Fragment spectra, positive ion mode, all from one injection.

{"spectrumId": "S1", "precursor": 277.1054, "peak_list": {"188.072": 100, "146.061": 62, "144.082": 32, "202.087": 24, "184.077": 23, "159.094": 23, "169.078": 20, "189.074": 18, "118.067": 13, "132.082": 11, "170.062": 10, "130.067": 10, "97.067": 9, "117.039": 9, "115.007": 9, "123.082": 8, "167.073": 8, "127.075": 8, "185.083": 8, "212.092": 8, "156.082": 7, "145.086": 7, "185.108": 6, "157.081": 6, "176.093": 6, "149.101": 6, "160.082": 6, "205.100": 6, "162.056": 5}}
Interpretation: Small ions: 156.082 C11H10N+, 144.082 C10H10N+, 132.082 C9H10N+, 97.067 C6H9O+. Eluted at 1.8 min.

{"spectrumId": "S2", "precursor": 302.1510, "peak_list": {"137.061": [100, "C8H9O2+ (C8H11N3O lost)"], "122.038": 16, "138.064": 13, "116.072": [5, "C5H10NO2+ (C11H10N2O lost)"], "213.092": [4, "C14H13O2+ (C2H7N3O lost)"], "181.067": 3, "149.061": 3, "157.134": 3, "153.070": 3, "70.066": 2, "188.074": 2, "86.097": 2, "182.076": 2, "241.084": 2, "198.069": 2, "144.081": 1, "242.092": 1, "158.123": 1, "211.080": 1, "94.042": 1, "123.081": 1, "148.058": 1, "154.062": 1, "225.094": 1}}
Interpretation: Tentative composition C16H20N3O3+. This spectrum alone may not be enough to confirm it. Eluted at 2.3 min.
Possible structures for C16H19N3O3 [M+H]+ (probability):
0.30 prolyltryptophan, O=C(O)C(Cc1c[nH]c2ccccc12)NC(=O)C1CCCN1
0.70 not listed

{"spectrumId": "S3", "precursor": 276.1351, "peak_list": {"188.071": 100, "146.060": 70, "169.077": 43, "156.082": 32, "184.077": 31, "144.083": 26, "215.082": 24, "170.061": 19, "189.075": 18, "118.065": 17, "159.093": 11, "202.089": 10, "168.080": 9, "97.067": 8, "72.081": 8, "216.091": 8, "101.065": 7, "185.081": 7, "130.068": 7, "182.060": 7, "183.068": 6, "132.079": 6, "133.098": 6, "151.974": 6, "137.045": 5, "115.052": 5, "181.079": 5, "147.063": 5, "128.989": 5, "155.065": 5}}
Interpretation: Tentative formulas, best first: C14H18N3O3+ 0.30. Small ions: 156.082 C11H10N+, 97.067 C6H9O+, 72.081 C4H10N+. Eluted at 1.8 min.

{"spectrumId": "S4", "precursor": 321.1459, "peak_list": {"144.082": [100, "C10H10N+ (C6H11NO5 lost)"], "188.071": [45, "C11H10NO2+ (C5H11NO3 lost)"], "168.082": [27, "C12H10N+ (C4H11NO5 lost)"], "156.083": [23, "C11H10N+ (C5H11NO5 lost)"], "158.096": 20, "170.097": [12, "C12H12N+ (C4H9NO5 lost)"], "214.088": [12, "C13H12NO2+ (C3H9NO3 lost)"], "146.061": [12, "C9H8NO+ (C7H13NO4 lost)"], "194.097": [12, "C14H12N+ (C2H9NO5 lost)"], "274.094": 12, "130.067": [11, "C9H8N+ (C7H13NO5 lost)"], "230.121": [11, "C14H16NO2+ (C2H5NO3 lost)"], "184.115": [10, "C13H14N+ (C3H7NO5 lost)"], "181.091": 10, "248.129": [9, "C14H18NO3+ (C2H3NO2 lost)"], "182.096": 9, "212.109": [8, "C14H14NO+ (C2H7NO4 lost)"], "159.095": 7, "189.076": 7, "192.056": 7, "256.100": [7, "C15H14NO3+ (CH7NO2 lost)"], "205.099": [6, "C11H13N2O2+ (C5H8O3 lost)"], "211.083": 6, "180.083": [6, "C13H10N+ (C3H11NO5 lost)"], "145.086": 6, "169.087": 6, "184.076": [6, "C12H10NO+ (C4H11NO4 lost)"], "222.089": 5, "170.061": [5, "C11H8NO+ (C5H13NO4 lost)"], "143.077": 5, "286.107": 5, "154.067": [5, "C11H8N+ (C5H13NO5 lost)"], "213.109": 4, "226.087": [4, "C14H12NO2+ (C2H9NO3 lost)"], "131.073": 4, "250.086": 4}}
Interpretation: Likely formula C16H20N2O5 ([M+H]+, ion C16H21N2O5+). Eluted at 1.8 min.
Possible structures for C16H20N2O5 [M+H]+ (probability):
0.19 O=C(O)C1Cc2c([nH]c3ccccc23)C(CC(O)C(O)CO)N1 (in silico)
0.81 not listed

{"spectrumId": "S5", "precursor": 261.1247, "peak_list": {"170.062": [100, "C11H8NO+ (C3H9NO2 lost)"], "188.072": [31, "C11H10NO2+ (C3H7NO lost)"], "142.066": [19, "C10H8N+ (C4H9NO3 lost)"], "170.098": [16, "C12H12N+ (C2H5NO3 lost)"], "171.065": 11, "184.077": [10, "C12H10NO+ (C2H7NO2 lost)"], "144.081": [7, "C10H10N+ (C4H7NO3 lost)"], "156.082": [7, "C11H10N+ (C3H7NO3 lost)"], "120.083": [7, "C8H10N+ (C6H7NO3 lost)"], "118.067": [6, "C8H8N+ (C6H9NO3 lost)"], "146.063": [5, "C9H8NO+ (C5H9NO2 lost)"], "130.067": [5, "C9H8N+ (C5H9NO3 lost)"], "160.075": 4, "169.089": 4, "115.055": 4, "145.078": 4, "172.076": 4, "158.096": 4, "123.082": 3, "107.050": 3, "132.081": 3, "171.098": 3, "155.076": 3, "202.086": 3, "143.071": 3, "226.085": 3, "136.077": 3, "129.072": 3, "185.079": 2, "168.079": 2, "189.077": 2, "167.075": 2, "109.065": 2, "157.085": 2, "154.072": 2, "128.988": 2}}
Interpretation: Likely formula C14H16N2O3 ([M+H]+, ion C14H17N2O3+). Eluted at 1.8 min.

{"spectrumId": "S6", "precursor": 332.2192, "peak_list": {"187.145": [100, "C9H19N2O2+ (C6H11NO3 lost)"], "167.071": [64, "C9H11O3+ (C6H19N3O2 lost)"], "137.061": [62, "C8H9O2+ (C7H21N3O3 lost)"], "86.097": [20, "C5H12N+"], "168.076": 15, "188.147": 14, "142.121": 13, "143.123": 11, "123.047": 10, "101.074": 10, "116.071": [7, "C5H10NO2+"], "138.064": 7, "94.041": [6, "C4H4N3+"], "126.132": 6, "269.122": 5, "153.067": [5, "C7H9N2O2+ (C8H21NO3 lost)"], "87.101": 5, "288.103": 5, "203.043": 4, "215.137": 4, "152.044": 4, "211.078": 4}}
Interpretation: Tentative composition C15H30N3O5+. This spectrum alone may not be enough to confirm it. Eluted at 2.2 min.

{"spectrumId": "S7", "precursor": 463.1588, "peak_list": {"205.048": [100, "C9H10NaO4+"], "463.158": [75, "C21H28NaO10+ precursor"], "266.080": 36, "206.051": 11, "317.104": 9, "188.076": 8, "86.097": 8, "355.125": 7, "213.126": [7, "C13H18NaO+"], "136.077": 6, "217.049": [6, "C10H10NaO4+"], "197.131": 5, "219.070": 5}}
Interpretation: Likely formula C21H28O10 ([M+Na]+, ion C21H28NaO10+). Eluted at 2.7 min.
Possible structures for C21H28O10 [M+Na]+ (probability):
0.39 COc1cc(C(O)C(CO)Oc2c(OC)cc(C(O)C(O)CO)cc2OC)ccc1O
0.61 not listed

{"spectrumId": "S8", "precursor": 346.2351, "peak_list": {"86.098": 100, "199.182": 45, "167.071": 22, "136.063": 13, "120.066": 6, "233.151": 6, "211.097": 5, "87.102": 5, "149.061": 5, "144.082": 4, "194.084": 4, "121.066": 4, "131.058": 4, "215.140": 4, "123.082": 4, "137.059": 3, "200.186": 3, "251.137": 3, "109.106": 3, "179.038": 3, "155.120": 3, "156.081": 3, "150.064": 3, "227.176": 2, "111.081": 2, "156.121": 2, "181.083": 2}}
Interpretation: Tentative formulas, best first: C16H32N3O5+ 0.23. Small ions: 120.066 C4H10NO3+, 86.098 C5H12N+. Often a marker: 86.098 (leucine or isoleucine immonium); isomers are possible. Eluted at 1.7 min.

{"spectrumId": "S9", "precursor": 316.2245, "peak_list": {"86.098": [100, "C5H12N+"], "173.132": 36, "199.182": [25, "C11H23N2O+ (C4H7NO3 lost)"], "299.104": 23, "209.069": 18, "87.101": 15, "203.138": 14, "116.070": 13, "144.082": [11, "C10H10N+ (C5H20N2O4 lost)"], "137.058": [10, "C3H9N2O4+ (C12H21N lost)"], "211.086": 10, "227.085": 9, "226.077": 8, "167.061": 7, "182.084": 7, "147.085": 7, "155.071": [7, "C8H11O3+ (C7H19N3O lost)"], "177.025": 6, "193.120": [6, "C7H17N2O4+ (C8H13N lost)"], "136.073": [6, "C3H10N3O3+ (C12H20O lost)"], "181.081": 6, "197.114": 6, "97.064": 5, "179.112": 5, "208.097": 5, "185.042": 5}}
Interpretation: Likely formula C15H29N3O4 ([M+H]+, ion C15H30N3O4+). Eluted at 1.8 min.
Possible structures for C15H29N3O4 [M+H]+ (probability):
0.23 Leu-Leu-Ala, CC(C)CC(N)C(=O)NC(CC(C)C)C(=O)NC(C)C(=O)O
0.13 Leu-Ala-Leu, CC(C)CC(N)C(=O)NC(C)C(=O)NC(CC(C)C)C(=O)O
0.07 Leu-Ile-Ala, CCC(C)C(NC(=O)C(N)CC(C)C)C(=O)NC(C)C(=O)O
0.05 Ile-Ala-Ile, CCC(C)C(N)C(=O)NC(C)C(=O)NC(C(=O)O)C(C)CC
0.05 Ile-Leu-Ala, CCC(C)C(N)C(=O)NC(CC(C)C)C(=O)NC(C)C(=O)O
0.47 not listed

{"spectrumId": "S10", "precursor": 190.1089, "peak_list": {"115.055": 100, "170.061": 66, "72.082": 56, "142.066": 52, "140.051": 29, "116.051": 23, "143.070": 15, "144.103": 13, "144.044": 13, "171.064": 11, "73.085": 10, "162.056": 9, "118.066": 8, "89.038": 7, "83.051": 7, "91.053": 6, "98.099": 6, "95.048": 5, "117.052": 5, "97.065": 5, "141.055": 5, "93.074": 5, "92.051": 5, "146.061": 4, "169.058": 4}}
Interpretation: Tentative composition C8H16NO4+. This ion alone may not settle the call. Some main peaks are unassigned, so the spectrum may be mixed. Eluted at 1.8 min.

{"spectrumId": "S11", "precursor": 326.2090, "peak_list": {"213.125": [100, "C10H17N2O3+ (C6H11NO lost)"], "116.072": [27, "C5H10NO2+"], "70.066": [17, "C4H8N+"], "183.151": [14, "C10H19N2O+ (C6H9NO3 lost)"], "86.096": [9, "C5H12N+"], "211.148": [7, "C11H19N2O2+ (C5H9NO2 lost)"], "191.108": [7, "C12H15O2+ (C4H13N3O2 lost)"], "123.082": [6, "C8H11O+"], "261.062": 5, "98.060": [5, "C5H8NO+"]}}
Interpretation: Tentatively Ile-Pro-Pro, CCC(C)C(N)C(=O)N1CCCC1C(=O)N1CCCC1C(=O)O or a related isomer (C16H27N3O4, [M+H]+). Eluted at 2.0 min.
Possible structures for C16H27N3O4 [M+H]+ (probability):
0.34 Ile-Pro-Pro, CCC(C)C(N)C(=O)N1CCCC1C(=O)N1CCCC1C(=O)O
0.30 Leu-Pro-Pro, CC(C)CC(N)C(=O)N1CCCC1C(=O)N1CCCC1C(=O)O
0.36 not listed

{"spectrumId": "S12", "precursor": 254.1042, "peak_list": {"136.077": [100, "C8H10NO+ (C4H6O4 lost)"], "119.050": [19, "C8H7O+ (C4H9NO4 lost)"], "91.055": [16, "C7H7+ (C5H9NO5 lost)"], "123.043": 11, "137.082": 8, "79.055": [5, "C6H7+ (C6H9NO5 lost)"], "149.098": [4, "C10H13O+ (C2H3NO4 lost)"], "165.058": [4, "C9H9O3+ (C3H7NO2 lost)"], "197.130": 4, "191.109": 4, "83.049": 4, "135.045": 4, "95.054": 4, "147.048": 3, "123.080": 3, "118.067": 3, "173.100": 3, "95.085": 3, "111.044": 3, "208.098": 3, "130.079": 3, "149.062": 3, "115.056": 2, "156.977": 2, "107.053": 2, "112.023": 2, "97.067": 2, "169.015": 2, "120.053": 2, "121.067": 2, "121.101": 2, "106.076": 2, "147.081": 2}}
Interpretation: [M+H]+ of C12H15NO5; best candidate, uncertain: N-Lactoyl-tyrosine (N-Lac-Tyr), CC(O)C(=O)NC(Cc1ccc(O)cc1)C(=O)O. Likely class: Carboxylic acids and derivatives. Eluted at 1.8 min.
Possible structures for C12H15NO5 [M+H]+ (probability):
0.65 N-Lactoyl-tyrosine (N-Lac-Tyr), CC(O)C(=O)NC(Cc1ccc(O)cc1)C(=O)O
0.35 not listed

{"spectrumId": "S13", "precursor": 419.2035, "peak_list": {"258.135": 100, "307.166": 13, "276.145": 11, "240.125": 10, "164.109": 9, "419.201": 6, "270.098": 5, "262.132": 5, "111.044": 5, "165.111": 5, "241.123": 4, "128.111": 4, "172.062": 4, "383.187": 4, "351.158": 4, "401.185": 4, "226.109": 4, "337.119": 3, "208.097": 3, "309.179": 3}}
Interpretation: Tentative formulas, best first: C18H31N2O9+ 0.09. Eluted at 2.4 min.

{"spectrumId": "S14", "precursor": 261.0883, "peak_list": {"170.061": [100, "C11H8NO+ (C2H5NO3 lost)"], "142.066": [23, "C10H8N+ (C3H5NO4 lost)"], "188.072": [22, "C11H10NO2+ (C2H3NO2 lost)"], "171.065": 13, "145.077": [5, "C9H9N2+ (C4H4O4 lost)"], "115.055": [5, "C9H7+ (C4H6N2O4 lost)"], "170.098": 3, "143.070": 3, "118.065": 3, "189.075": 3, "184.075": 2, "144.080": 2, "140.051": 2, "130.066": 2, "146.062": 2, "160.076": 2, "172.074": 1, "156.081": 1}}
Interpretation: [M+H]+ of C13H12N2O4; best candidate, uncertain: O=C(O)C1Cc2c([nH]c3ccccc23)C(C(=O)O)N1. Eluted at 1.8 min.
Possible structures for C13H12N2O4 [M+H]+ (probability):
0.59 O=C(O)C1Cc2c([nH]c3ccccc23)C(C(=O)O)N1
0.41 not listed

{"spectrumId": "S15", "precursor": 328.2242, "peak_list": {"116.072": [100, "C5H10NO2+"], "86.097": [92, "C5H12N+"], "185.166": [60, "C10H21N2O+ (C6H9NO3 lost)"], "70.066": [16, "C4H8N+"], "215.140": [11, "C10H19N2O3+ (C6H11NO lost)"], "72.082": [8, "C4H10N+"], "186.169": 6, "87.101": 6, "213.160": [5, "C11H21N2O2+ (C5H9NO2 lost)"], "183.148": 3, "117.075": 3, "100.077": 3, "187.145": 3, "157.171": 3, "216.142": 2, "109.065": 2, "142.124": 2, "190.064": 2, "207.100": 2, "69.071": 2, "164.117": 2, "109.103": 2, "131.001": 2, "118.071": 2}}
Interpretation: Tentatively Leu-Val-Pro, CC(C)CC(N)C(=O)NC(C(=O)N1CCCC1C(=O)O)C(C)C or a related isomer (C16H29N3O4, [M+H]+). Likely class: Carboxylic acids and derivatives. Eluted at 2.6 min.
Possible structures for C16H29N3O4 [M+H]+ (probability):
0.10 Ile-Val-Pro, CCC(C)C(N)C(=O)NC(C(=O)N1CCCC1C(=O)O)C(C)C
0.08 Val-Ile-Pro, CCC(C)C(NC(=O)C(N)C(C)C)C(=O)N1CCCC1C(=O)O
0.06 Leu-Val-Pro, CC(C)CC(N)C(=O)NC(C(=O)N1CCCC1C(=O)O)C(C)C
0.04 Val-Leu-Pro, CC(C)CC(NC(=O)C(N)C(C)C)C(=O)N1CCCC1C(=O)O
0.72 not listed

{"spectrumId": "S16", "precursor": 303.1354, "peak_list": {"195.093": [100, "C13H11N2+ (C3H8O4 lost)"], "285.124": [32, "C16H17N2O3+ (H2O lost)"], "207.093": [16, "C14H11N2+ (C2H8O4 lost)"], "196.096": 14, "137.062": [10, "C8H9O2+ (C8H10N2O2 lost)"], "208.097": 6, "224.098": 6, "286.129": 5, "225.105": [5, "C14H13N2O+ (C2H6O3 lost)"], "206.084": 4, "182.084": 3, "267.113": 3, "303.133": [3, "C16H19N2O4+ precursor"], "255.112": 2, "86.097": 2, "170.103": 2, "221.109": 2, "197.100": 2, "121.101": 2, "138.063": 2, "226.106": 2, "169.085": 1, "181.079": 1, "237.108": 1, "137.095": 1, "112.995": 1, "209.107": 1, "153.071": 1, "122.038": 1, "197.070": 1, "158.145": 1, "156.083": 1}}
Interpretation: [M+H]+ of C16H18N2O4; best candidate, uncertain: Aspergillspin B, OCC(O)C(O)CC(O)c1nccc2c1[nH]c1ccccc12. Likely class: Harmala alkaloids. Eluted at 2.7 min.
Possible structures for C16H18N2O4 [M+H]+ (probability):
0.62 Aspergillspin B, OCC(O)C(O)CC(O)c1nccc2c1[nH]c1ccccc12
0.38 not listed

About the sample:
Organism: Zea mays
Acquired on: maXis
Study design: Corn silage samples were collected before and after ensiling (fermentation) for a foodomics metabolomics profile. The design supports comparing pre-fermentation and post-fermentation silage.
Preparation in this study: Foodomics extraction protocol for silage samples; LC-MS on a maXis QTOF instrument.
Sample: material: corn silage; treatment: after ensiling
Data set: Corn silage samples 2017-2018
MassIVE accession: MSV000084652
